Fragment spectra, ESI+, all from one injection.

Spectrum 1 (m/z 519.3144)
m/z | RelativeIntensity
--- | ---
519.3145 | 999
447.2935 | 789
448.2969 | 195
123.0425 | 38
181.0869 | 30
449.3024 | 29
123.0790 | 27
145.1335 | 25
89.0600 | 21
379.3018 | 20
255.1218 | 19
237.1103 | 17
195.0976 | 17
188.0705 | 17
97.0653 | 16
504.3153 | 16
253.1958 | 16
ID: Ion C24H48NaO10+, likely [M+Na]+ of C24H48O10; structure open. RT 5.2 min.
Possible structures for C24H48O10 [M+Na]+ (probability): CC(O)COC(C)COC(C)COC(C)COC(C)COC(C)COC(C)COCCC(=O)O 22%; CC(O)COC(C)COC(C)COC(C)COC(C)COC(C)COC(C)COC(C)C(=O)O (in silico) 4%; CCCCCCCOCCOCCOCCOCCOCCOCCOCCOCCC(=O)O 3%; CC(CO)OCC(C)OCC(C)OCC(C)OCC(C)OCC(C)OCC(C)OCCC(=O)O (in silico) 3%; not listed 68%

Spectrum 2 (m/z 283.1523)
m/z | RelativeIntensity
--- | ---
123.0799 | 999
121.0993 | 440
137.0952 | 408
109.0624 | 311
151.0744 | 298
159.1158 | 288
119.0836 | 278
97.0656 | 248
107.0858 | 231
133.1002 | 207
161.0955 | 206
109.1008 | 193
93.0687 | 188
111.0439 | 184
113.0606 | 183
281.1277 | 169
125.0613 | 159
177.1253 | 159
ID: Likely artemisinin, CC1CCC2C(C)C(=O)OC3OC4(C)CCC1C32OO4 (C15H22O5, [M+H]+). RT 10.1 min.
Assigned peaks: m/z 93.0687 C7H9+; m/z 97.0656 C6H9O+; m/z 107.0858 C8H11+; m/z 109.1008 C8H13+; m/z 111.0439 C6H7O2+; m/z 113.0606 C6H9O2+; m/z 119.0836 C9H11+; m/z 121.0993 C9H13+; m/z 125.0613 C7H9O2+; m/z 133.1002 C10H13+; m/z 137.0952 C9H13O+; m/z 151.0744 C9H11O2+; m/z 159.1158 C12H15+; m/z 161.0955 C11H13O+; m/z 177.1253 C12H17O+
Possible structures for C15H22O5 [M+H]+ (probability): artemisinin, CC1CCC2C(C)C(=O)OC3OC4(C)CCC1C32OO4 72%; CC1CCC2CC(=O)OC3(C)OC4(C)CCC1C23OO4 5%; CC1CCC23OOC(C)(O2)C2OC3(C1)C(C)C(=O)C2C 4%; CC1COC2OC3(C)CCC4C(C)C(=O)CC1C24OO3 3%; not listed 16%

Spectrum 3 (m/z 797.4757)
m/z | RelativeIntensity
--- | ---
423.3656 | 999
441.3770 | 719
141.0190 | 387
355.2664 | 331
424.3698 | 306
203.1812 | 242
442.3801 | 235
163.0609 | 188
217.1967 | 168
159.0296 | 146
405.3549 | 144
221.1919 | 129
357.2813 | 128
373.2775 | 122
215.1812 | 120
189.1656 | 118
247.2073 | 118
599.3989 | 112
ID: Ion formula probably C42H69O14+. A better scan would help confirm this. RT 5.4 min.
Assigned peaks: m/z 141.0190 C6H5O4+; m/z 159.0296 C6H7O5+; m/z 163.0609 C6H11O5+; m/z 189.1656 C14H21+; m/z 203.1812 C15H23+; m/z 215.1812 C16H23+; m/z 217.1967 C16H25+; m/z 221.1919 C15H25O+; m/z 247.2073 C17H27O+; m/z 355.2664 C24H35O2+; m/z 357.2813 C24H37O2+; m/z 373.2775 C24H37O3+; m/z 423.3656 C30H47O+; m/z 441.3770 C30H49O2+
Possible structures for C42H68O14 [M+H]+ (probability): Soyasaponin III, CC1(C)CC(O)C2(C)CCC3(C)C(=CCC4C5(C)CCC(OC6OC(C(=O)O)C(O)C(O)C6OC6OC(CO)C(O)C(O)C6O)C(C)(CO)C5CCC43C)C2C1 22%; CC1(C)CCC2(CO)C(O)CC3(C)C(=CCC4C5(C)CCC(OC6OC(C(=O)O)C(O)C(OC7OC(CO)C(O)C(O)C7O)C6O)C(C)(C)C5CCC43C)C2C1 3%; not listed 75%

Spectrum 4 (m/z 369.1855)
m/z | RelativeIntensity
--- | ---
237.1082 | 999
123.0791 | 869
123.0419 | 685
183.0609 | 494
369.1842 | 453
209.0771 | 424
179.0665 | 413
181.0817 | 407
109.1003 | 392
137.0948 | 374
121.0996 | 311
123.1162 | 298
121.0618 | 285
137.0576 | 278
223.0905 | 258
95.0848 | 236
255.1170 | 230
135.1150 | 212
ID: Ion formula probably C17H30NaO7+. A better scan would help confirm this. RT 9.7 min.
Assigned peaks: m/z 121.0618 C6H10NaO+; m/z 123.0419 C5H8NaO2+; m/z 137.0576 C6H10NaO2+; m/z 179.0665 C8H12NaO3+; m/z 181.0817 C8H14NaO3+; m/z 183.0609 C7H12NaO4+; m/z 209.0771 C9H14NaO4+; m/z 237.1082 C11H18NaO4+; m/z 369.1842 precursor

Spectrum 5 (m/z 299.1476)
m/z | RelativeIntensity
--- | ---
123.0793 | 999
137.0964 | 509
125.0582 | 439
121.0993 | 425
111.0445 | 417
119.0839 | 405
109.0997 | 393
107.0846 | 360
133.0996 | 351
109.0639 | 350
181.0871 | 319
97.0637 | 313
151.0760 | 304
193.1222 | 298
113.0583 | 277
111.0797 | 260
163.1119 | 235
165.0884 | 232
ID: Ion formula probably C15H23O6+. RT 10.5 min.
Assigned peaks: m/z 97.0637 C6H9O+; m/z 107.0846 C8H11+; m/z 109.0639 C7H9O+; m/z 109.0997 C8H13+; m/z 111.0445 C6H7O2+; m/z 111.0797 C7H11O+; m/z 113.0583 C6H9O2+; m/z 119.0839 C9H11+; m/z 121.0993 C9H13+; m/z 125.0582 C7H9O2+; m/z 133.0996 C10H13+; m/z 137.0964 C9H13O+; m/z 151.0760 C9H11O2+; m/z 163.1119 C11H15O+; m/z 181.0871 C10H13O3+; m/z 193.1222 C12H17O2+

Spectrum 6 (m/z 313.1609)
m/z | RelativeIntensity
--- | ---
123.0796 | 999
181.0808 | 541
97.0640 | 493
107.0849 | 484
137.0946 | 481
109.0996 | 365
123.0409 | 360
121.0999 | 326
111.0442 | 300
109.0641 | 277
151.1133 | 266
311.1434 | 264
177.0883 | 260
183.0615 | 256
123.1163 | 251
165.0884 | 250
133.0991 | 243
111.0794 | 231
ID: Ion formula probably C14H26NaO6+. The call may need more than this one scan. RT 10.3 min.
Assigned peaks: m/z 111.0442 C6H7O2+; m/z 123.0409 C5H8NaO2+; m/z 123.1163 C9H15+; m/z 151.1133 C10H15O+; m/z 165.0884 C8H14NaO2+; m/z 177.0883 C9H14NaO2+; m/z 183.0615 C7H12NaO4+

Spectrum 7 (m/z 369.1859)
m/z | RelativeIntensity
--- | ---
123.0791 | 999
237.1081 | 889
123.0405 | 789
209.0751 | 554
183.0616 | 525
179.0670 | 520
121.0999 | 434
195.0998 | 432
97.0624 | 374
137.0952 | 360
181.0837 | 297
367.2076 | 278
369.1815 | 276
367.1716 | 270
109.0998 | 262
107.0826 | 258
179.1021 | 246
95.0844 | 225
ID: Ion C17H30NaO7+, likely [M+Na]+ of C17H30O7; structure open. RT 9.9 min.
Assigned peaks: m/z 97.0624 C4H10NaO+; m/z 123.0405 C5H8NaO2+; m/z 179.0670 C8H12NaO3+; m/z 179.1021 C9H16NaO2+; m/z 183.0616 C7H12NaO4+; m/z 237.1081 C11H18NaO4+

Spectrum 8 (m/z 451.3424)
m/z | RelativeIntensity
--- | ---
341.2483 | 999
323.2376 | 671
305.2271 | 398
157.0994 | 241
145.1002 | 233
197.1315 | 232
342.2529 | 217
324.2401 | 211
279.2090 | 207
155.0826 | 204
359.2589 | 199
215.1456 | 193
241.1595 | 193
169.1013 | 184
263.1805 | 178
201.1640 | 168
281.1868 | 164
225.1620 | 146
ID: Ion C27H47O5+, likely [M+H]+ of C27H46O5; structure open. Much of the strong signal is not assigned to this ion. RT 5.2 min.

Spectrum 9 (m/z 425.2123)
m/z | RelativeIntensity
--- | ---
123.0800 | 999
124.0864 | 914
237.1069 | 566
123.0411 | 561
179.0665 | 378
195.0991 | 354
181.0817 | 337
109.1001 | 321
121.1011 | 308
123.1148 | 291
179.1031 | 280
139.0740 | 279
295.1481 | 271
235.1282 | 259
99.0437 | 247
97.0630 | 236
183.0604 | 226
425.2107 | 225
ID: Ion C20H34NaO8+, likely [M+Na]+ of C20H34O8; structure open. A better scan would help confirm this. RT 10.5 min.
Assigned peaks: m/z 99.0437 C5H7O2+; m/z 121.1011 C9H13+; m/z 123.0411 C5H8NaO2+; m/z 179.0665 C8H12NaO3+; m/z 179.1031 C9H16NaO2+; m/z 181.0817 C8H14NaO3+; m/z 235.1282 C12H20NaO3+; m/z 237.1069 C11H18NaO4+; m/z 295.1481 C14H24NaO5+; m/z 425.2107 precursor

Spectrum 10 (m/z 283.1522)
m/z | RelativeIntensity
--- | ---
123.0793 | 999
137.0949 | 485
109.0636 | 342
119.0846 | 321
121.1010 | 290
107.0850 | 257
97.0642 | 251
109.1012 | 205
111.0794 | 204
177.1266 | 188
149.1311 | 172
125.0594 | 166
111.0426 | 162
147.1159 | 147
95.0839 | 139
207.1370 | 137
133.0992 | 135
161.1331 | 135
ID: Likely artemisinin, CC1CCC2C(C)C(=O)OC3OC4(C)CCC1C32OO4 (C15H22O5, [M+H]+). RT 10.7 min.
Assigned peaks: m/z 95.0839 C7H11+; m/z 97.0642 C6H9O+; m/z 107.0850 C8H11+; m/z 109.0636 C7H9O+; m/z 109.1012 C8H13+; m/z 111.0426 C6H7O2+; m/z 111.0794 C7H11O+; m/z 119.0846 C9H11+; m/z 121.1010 C9H13+; m/z 125.0594 C7H9O2+; m/z 133.0992 C10H13+; m/z 137.0949 C9H13O+; m/z 147.1159 C11H15+; m/z 149.1311 C11H17+; m/z 161.1331 C12H17+; m/z 177.1266 C12H17O+; m/z 207.1370 C13H19O2+
Possible structures for C15H22O5 [M+H]+ (probability): artemisinin, CC1CCC2C(C)C(=O)OC3OC4(C)CCC1C32OO4 71%; CC1CCC2CC(=O)OC3(C)OC4(C)CCC1C23OO4 5%; CC1CCC23OOC(C)(O2)C2OC3(C1)C(C)C(=O)C2C 4%; CC1COC2OC3(C)CCC4C(C)C(=O)CC1C24OO3 3%; not listed 17%

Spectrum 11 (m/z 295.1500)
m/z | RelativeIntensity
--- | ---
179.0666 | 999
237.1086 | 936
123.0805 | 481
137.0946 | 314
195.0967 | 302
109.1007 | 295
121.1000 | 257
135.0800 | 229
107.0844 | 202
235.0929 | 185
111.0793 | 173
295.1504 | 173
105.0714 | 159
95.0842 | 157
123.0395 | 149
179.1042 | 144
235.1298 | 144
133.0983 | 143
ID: Ion formula probably C14H24NaO5+. A better scan would help confirm this. RT 10.1 min.
Assigned peaks: m/z 105.0714 C8H9+; m/z 109.1007 C8H13+; m/z 135.0800 C9H11O+; m/z 179.0666 C8H12NaO3+; m/z 179.1042 C9H16NaO2+; m/z 235.0929 C11H16NaO4+; m/z 235.1298 C12H20NaO3+; m/z 237.1086 C11H18NaO4+; m/z 295.1504 precursor

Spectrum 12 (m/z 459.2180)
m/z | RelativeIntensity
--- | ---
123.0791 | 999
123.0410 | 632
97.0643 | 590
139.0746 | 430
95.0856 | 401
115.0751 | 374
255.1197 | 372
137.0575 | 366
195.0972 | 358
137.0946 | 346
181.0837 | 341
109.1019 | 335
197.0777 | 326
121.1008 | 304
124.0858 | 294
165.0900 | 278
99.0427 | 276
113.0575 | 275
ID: Ion formula probably C20H36NaO10+. Another ion of the same compound would help confirm this. RT 10.5 min.
Assigned peaks: m/z 95.0856 C7H11+; m/z 97.0643 C6H9O+; m/z 109.1019 C8H13+; m/z 113.0575 C4H10NaO2+; m/z 115.0751 C6H11O2+; m/z 121.1008 C9H13+; m/z 123.0410 C5H8NaO2+; m/z 137.0575 C6H10NaO2+; m/z 195.0972 C9H16NaO3+; m/z 197.0777 C8H14NaO4+

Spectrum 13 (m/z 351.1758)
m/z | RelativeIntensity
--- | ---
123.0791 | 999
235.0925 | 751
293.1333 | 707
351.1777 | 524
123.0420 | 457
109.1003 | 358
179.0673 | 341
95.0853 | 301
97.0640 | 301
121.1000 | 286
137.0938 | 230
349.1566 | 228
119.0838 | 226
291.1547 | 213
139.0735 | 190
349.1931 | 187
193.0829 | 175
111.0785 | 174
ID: Ion formula probably C17H28NaO6+. RT 10.3 min.
Assigned peaks: m/z 95.0853 C7H11+; m/z 123.0420 C5H8NaO2+; m/z 137.0938 C7H14NaO+; m/z 179.0673 C8H12NaO3+; m/z 193.0829 C9H14NaO3+; m/z 235.0925 C11H16NaO4+; m/z 291.1547 C15H24NaO4+; m/z 293.1333 C14H22NaO5+; m/z 351.1777 precursor

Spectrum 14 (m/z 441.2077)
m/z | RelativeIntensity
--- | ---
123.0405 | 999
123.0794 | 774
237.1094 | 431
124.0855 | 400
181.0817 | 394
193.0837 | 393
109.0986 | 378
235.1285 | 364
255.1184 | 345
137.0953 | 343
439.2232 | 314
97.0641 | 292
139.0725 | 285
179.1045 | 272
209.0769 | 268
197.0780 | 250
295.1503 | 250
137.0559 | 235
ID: Ion formula probably C20H34NaO9+. A better scan would help confirm this. RT 10.1 min.
Assigned peaks: m/z 123.0405 C5H8NaO2+; m/z 137.0559 C6H10NaO2+; m/z 139.0725 C6H12NaO2+; m/z 181.0817 C8H14NaO3+; m/z 197.0780 C8H14NaO4+; m/z 209.0769 C9H14NaO4+; m/z 235.1285 C12H20NaO3+; m/z 255.1184 C11H20NaO5+; m/z 295.1503 C14H24NaO5+

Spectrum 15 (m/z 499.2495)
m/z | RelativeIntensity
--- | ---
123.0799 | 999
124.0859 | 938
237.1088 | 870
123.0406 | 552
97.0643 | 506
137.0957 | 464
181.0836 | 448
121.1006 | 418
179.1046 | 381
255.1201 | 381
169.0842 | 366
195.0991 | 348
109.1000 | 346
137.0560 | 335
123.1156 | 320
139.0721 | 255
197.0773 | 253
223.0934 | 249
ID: Ion formula probably C23H40NaO10+. RT 10.8 min.
Assigned peaks: m/z 97.0643 C6H9O+; m/z 121.1006 C9H13+; m/z 123.0406 C5H8NaO2+; m/z 137.0560 C6H10NaO2+; m/z 137.0957 C9H13O+; m/z 139.0721 C6H12NaO2+; m/z 181.0836 C8H14NaO3+; m/z 197.0773 C8H14NaO4+; m/z 223.0934 C10H16NaO4+; m/z 237.1088 C11H18NaO4+

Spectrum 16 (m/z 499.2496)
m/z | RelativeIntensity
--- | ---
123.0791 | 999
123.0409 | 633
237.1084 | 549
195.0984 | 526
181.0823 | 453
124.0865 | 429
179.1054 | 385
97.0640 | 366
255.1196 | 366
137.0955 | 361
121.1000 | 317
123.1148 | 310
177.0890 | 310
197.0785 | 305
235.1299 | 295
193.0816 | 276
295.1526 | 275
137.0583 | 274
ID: Ion formula probably C23H40NaO10+. RT 10.3 min.
Assigned peaks: m/z 123.0409 C5H8NaO2+; m/z 137.0955 C9H13O+; m/z 181.0823 C8H14NaO3+; m/z 193.0816 C9H14NaO3+; m/z 195.0984 C9H16NaO3+; m/z 237.1084 C11H18NaO4+

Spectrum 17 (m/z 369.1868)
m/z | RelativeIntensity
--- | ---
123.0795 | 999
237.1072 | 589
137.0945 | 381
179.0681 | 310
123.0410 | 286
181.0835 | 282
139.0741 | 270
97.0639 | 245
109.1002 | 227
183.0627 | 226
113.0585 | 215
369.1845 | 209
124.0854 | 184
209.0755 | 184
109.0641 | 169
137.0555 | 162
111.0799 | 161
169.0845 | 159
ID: Ion C17H30NaO7+, likely [M+Na]+ of C17H30O7; structure open. A better scan would help confirm this. RT 10.8 min.
Assigned peaks: m/z 111.0799 C7H11O+; m/z 123.0410 C5H8NaO2+; m/z 137.0555 C6H10NaO2+; m/z 181.0835 C8H14NaO3+; m/z 183.0627 C7H12NaO4+; m/z 237.1072 C11H18NaO4+; m/z 369.1845 precursor

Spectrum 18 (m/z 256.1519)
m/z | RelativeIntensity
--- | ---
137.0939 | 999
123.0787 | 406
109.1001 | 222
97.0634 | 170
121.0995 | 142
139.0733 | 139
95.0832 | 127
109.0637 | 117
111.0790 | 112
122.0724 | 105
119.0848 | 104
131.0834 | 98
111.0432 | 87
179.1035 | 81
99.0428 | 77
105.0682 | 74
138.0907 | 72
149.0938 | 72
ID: Composition C13H22NO4+; not identified further. RT 9.3 min.
Assigned peaks: m/z 97.0634 C6H9O+; m/z 99.0428 C5H7O2+; m/z 105.0682 C8H9+; m/z 109.0637 C7H9O+; m/z 109.1001 C8H13+; m/z 111.0432 C6H7O2+; m/z 111.0790 C7H11O+; m/z 119.0848 C9H11+; m/z 121.0995 C9H13+; m/z 138.0907 C8H12NO+

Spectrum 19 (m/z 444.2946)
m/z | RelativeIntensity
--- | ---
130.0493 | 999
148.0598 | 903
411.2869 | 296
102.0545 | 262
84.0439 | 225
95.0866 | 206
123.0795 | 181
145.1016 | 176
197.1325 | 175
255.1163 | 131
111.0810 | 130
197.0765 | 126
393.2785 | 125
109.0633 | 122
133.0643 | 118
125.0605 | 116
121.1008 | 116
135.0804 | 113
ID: Likely 2-(17-carboxyheptadecanoylamino)pentanedioic acid, O=C(O)CCCCCCCCCCCCCCCCC(=O)NC(CCC(=O)O)C(=O)O or a close isomer (C23H41NO7, [M+H]+). RT 5.1 min.
Assigned peaks: m/z 84.0439 C4H6NO+; m/z 95.0866 C7H11+; m/z 102.0545 C4H8NO2+; m/z 109.0633 C7H9O+; m/z 111.0810 C7H11O+; m/z 121.1008 C9H13+; m/z 125.0605 C7H9O2+; m/z 130.0493 C5H8NO3+; m/z 133.0643 C9H9O+; m/z 135.0804 C9H11O+; m/z 145.1016 C11H13+; m/z 148.0598 C5H10NO4+; m/z 197.1325 C15H17+
Possible structures for C23H41NO7 [M+H]+ (probability): 2-(17-carboxyheptadecanoylamino)pentanedioic acid, O=C(O)CCCCCCCCCCCCCCCCC(=O)NC(CCC(=O)O)C(=O)O 70%; not listed 30%

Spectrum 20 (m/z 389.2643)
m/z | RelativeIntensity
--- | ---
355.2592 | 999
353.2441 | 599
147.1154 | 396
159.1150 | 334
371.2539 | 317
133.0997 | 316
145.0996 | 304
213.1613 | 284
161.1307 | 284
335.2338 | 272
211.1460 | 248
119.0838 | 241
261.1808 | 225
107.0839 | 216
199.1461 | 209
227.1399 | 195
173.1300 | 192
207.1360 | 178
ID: Composition C24H37O4+; not identified further. RT 4.9 min.
Assigned peaks: m/z 107.0839 C8H11+; m/z 119.0838 C9H11+; m/z 133.0997 C10H13+; m/z 145.0996 C11H13+; m/z 147.1154 C11H15+; m/z 159.1150 C12H15+; m/z 161.1307 C12H17+; m/z 199.1461 C15H19+; m/z 207.1360 C13H19O2+; m/z 211.1460 C16H19+; m/z 213.1613 C16H21+; m/z 335.2338 C24H31O+; m/z 353.2441 C24H33O2+; m/z 371.2539 C24H35O3+
Possible structures for C24H40O6 [M+H-2H2O]+ (probability): CC(CCC(=O)OO)C1CCC2C3C(O)CC4CC(O)CCC4(C)C3CC(O)C12C 15%; 1beta-Hydroxycholic acid, CC(CCC(=O)O)C1CCC2C3C(O)CC4CC(O)CC(O)C4(C)C3CC(O)C12C 4%; not listed 81%

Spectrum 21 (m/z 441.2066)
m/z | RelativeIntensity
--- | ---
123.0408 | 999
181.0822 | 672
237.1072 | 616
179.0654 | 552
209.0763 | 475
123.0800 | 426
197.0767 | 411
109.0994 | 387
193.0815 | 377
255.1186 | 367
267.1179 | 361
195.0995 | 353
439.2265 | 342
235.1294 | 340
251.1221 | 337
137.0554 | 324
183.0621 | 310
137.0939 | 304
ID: Ion C20H34NaO9+, likely [M+Na]+ of C20H34O9; structure open. A better scan would help confirm this. RT 9.5 min.
Assigned peaks: m/z 123.0408 C5H8NaO2+; m/z 137.0554 C6H10NaO2+; m/z 137.0939 C7H14NaO+; m/z 181.0822 C8H14NaO3+; m/z 183.0621 C7H12NaO4+; m/z 193.0815 C9H14NaO3+; m/z 197.0767 C8H14NaO4+; m/z 209.0763 C9H14NaO4+; m/z 235.1294 C12H20NaO3+; m/z 237.1072 C11H18NaO4+; m/z 255.1186 C11H20NaO5+; m/z 267.1179 C12H20NaO5+

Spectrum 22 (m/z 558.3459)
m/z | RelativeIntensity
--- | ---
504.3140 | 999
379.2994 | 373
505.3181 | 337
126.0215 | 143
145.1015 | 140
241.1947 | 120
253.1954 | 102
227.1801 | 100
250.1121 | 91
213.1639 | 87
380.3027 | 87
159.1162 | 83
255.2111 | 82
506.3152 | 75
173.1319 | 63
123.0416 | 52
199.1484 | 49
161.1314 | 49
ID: Ion C29H52NO7S+, likely [M+H]+ of C29H51NO7S; structure open. RT 5.2 min.
Assigned peaks: m/z 126.0215 C2H8NO3S+; m/z 145.1015 C11H13+; m/z 159.1162 C12H15+; m/z 161.1314 C12H17+; m/z 173.1319 C13H17+; m/z 199.1484 C15H19+; m/z 213.1639 C16H21+; m/z 241.1947 C18H25+; m/z 250.1121 C10H20NO4S+; m/z 504.3140 C29H46NO4S+; m/z 506.3152 C25H48NO7S+
Possible structures for C29H51NO7S [M+H]+ (probability): CC(CCCC(C)C1CCC2C3C(O)CC4CC(O)CCC4(C)C3CC(O)C12C)C(=O)NCCS(=O)(=O)O 44%; not listed 56%

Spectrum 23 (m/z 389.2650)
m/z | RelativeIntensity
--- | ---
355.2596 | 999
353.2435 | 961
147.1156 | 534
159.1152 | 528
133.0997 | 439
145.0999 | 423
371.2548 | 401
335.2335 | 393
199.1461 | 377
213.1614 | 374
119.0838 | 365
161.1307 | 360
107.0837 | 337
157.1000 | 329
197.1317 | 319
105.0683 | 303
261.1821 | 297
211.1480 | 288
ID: Composition C24H37O4+; not identified further. Class: Steroids and steroid derivatives. RT 4.9 min.
Assigned peaks: m/z 105.0683 C8H9+; m/z 107.0837 C8H11+; m/z 119.0838 C9H11+; m/z 133.0997 C10H13+; m/z 145.0999 C11H13+; m/z 147.1156 C11H15+; m/z 157.1000 C12H13+; m/z 159.1152 C12H15+; m/z 161.1307 C12H17+; m/z 197.1317 C15H17+; m/z 199.1461 C15H19+; m/z 211.1480 C16H19+; m/z 213.1614 C16H21+; m/z 261.1821 C17H25O2+; m/z 335.2335 C24H31O+; m/z 353.2435 C24H33O2+; m/z 371.2548 C24H35O3+

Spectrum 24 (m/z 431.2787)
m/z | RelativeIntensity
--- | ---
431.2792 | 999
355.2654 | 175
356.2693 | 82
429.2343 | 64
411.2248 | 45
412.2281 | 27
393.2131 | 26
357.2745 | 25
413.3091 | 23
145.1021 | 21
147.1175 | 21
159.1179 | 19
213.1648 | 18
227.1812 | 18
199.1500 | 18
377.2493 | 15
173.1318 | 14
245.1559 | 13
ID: Ion formula probably C24H40NaO5+. A better scan would help confirm this. RT 5.3 min.
Assigned peaks: m/z 145.1021 C11H13+; m/z 147.1175 C11H15+; m/z 159.1179 C12H15+; m/z 199.1500 C15H19+; m/z 213.1648 C16H21+; m/z 227.1812 C17H23+; m/z 245.1559 C16H21O2+; m/z 355.2654 C24H35O2+; m/z 431.2792 precursor

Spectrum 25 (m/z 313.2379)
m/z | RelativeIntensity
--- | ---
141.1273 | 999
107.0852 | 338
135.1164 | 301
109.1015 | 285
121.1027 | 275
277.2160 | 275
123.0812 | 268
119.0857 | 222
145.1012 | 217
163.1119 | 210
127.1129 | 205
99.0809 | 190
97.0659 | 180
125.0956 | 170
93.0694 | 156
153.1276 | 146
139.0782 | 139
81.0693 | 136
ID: Composition C18H33O4+; not identified further. A better scan would help confirm this. RT 5.3 min.
Assigned peaks: m/z 81.0693 C6H9+; m/z 93.0694 C7H9+; m/z 97.0659 C6H9O+; m/z 99.0809 C6H11O+; m/z 107.0852 C8H11+; m/z 109.1015 C8H13+; m/z 119.0857 C9H11+; m/z 121.1027 C9H13+; m/z 125.0956 C8H13O+; m/z 127.1129 C8H15O+; m/z 135.1164 C10H15+; m/z 141.1273 C9H17O+; m/z 145.1012 C11H13+; m/z 153.1276 C10H17O+; m/z 163.1119 C11H15O+; m/z 277.2160 C18H29O2+

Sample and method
Organism: Homo sapiens
Acquired on: maXis
Preparation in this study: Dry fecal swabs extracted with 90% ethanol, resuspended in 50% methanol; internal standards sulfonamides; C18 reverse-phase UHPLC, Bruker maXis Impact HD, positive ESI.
Sample metadata: method: C18 RP-UHPLC, positive ESI, Bruker maXis Impact HD; extract: 90% ethanol, resuspended in 50% methanol; material: feces (swab extract)
Project: feeding study
Accession: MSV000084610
